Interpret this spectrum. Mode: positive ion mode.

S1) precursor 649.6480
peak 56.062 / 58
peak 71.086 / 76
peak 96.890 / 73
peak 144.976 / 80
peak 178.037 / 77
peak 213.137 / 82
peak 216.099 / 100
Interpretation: Best ion formula, uncertain: C43H85O3+. Another ion of the same compound would help confirm this. Some main peaks are unassigned, so the spectrum may be mixed.

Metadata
Organism: Homo sapiens
MS platform: Thermo Q Exactive Orbitrap
Preparation in this study: Monophasic extraction of cell plates with butanol-methanol 1:1; reversed-phase Acquity CSH C18 (100 x 2.1 mm, 1.7 um) on Q Exactive Orbitrap, positive mode.
Study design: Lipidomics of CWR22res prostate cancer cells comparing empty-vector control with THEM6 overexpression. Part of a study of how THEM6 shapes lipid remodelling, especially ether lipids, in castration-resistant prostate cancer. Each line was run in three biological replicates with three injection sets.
Material: prostate cancer cells
Strain: CWR22res
Extract: butanol-methanol 1:1
Genotype: THEM6 overexpression
Title: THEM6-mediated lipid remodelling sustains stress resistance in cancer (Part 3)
